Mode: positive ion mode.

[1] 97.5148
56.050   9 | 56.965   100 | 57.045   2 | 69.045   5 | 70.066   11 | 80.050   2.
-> No confident formula. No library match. It comes off at 87.3 min.

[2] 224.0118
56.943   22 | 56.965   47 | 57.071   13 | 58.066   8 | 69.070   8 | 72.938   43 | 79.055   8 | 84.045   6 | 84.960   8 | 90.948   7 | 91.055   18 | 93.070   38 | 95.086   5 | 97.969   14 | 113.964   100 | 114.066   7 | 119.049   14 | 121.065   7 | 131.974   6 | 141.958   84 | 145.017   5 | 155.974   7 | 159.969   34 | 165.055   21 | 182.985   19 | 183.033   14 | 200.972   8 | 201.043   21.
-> Reads as iron adduct ion (FeC7H10N3O2+). Confidence 0.94. It comes off at 87.4 min.

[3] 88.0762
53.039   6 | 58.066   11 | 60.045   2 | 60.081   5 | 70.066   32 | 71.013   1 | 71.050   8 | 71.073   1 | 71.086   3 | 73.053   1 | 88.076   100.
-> Likely formula C4H9NO ([M+H]+, ion C4H10NO+). Confidence 0.82. It comes off at 87.4 min.
Fragment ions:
m/z 88.076 C4H10NO+ precursor
m/z 71.050 C4H7O+ loss of NH3
m/z 70.066 C4H8N+ loss of H2O
m/z 60.081 C3H10N+ loss of CO
m/z 60.045 C2H6NO+ loss of C2H4
m/z 58.066 C3H8N+ loss of CH2O
m/z 53.039 C4H5+ loss of H2O + NH3
Structure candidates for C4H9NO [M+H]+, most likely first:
2-methylazetidin-2-ol, CC1(O)CCN1: 0.07
3-aminobut-3-en-2-ol, C=C(N)C(C)O: 0.05
1-imino-2-methylpropan-2-ol, CC(C)(O)C=N: 0.03
not listed: 0.85

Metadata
Mass spectrometer: Q Exactive Plus
Run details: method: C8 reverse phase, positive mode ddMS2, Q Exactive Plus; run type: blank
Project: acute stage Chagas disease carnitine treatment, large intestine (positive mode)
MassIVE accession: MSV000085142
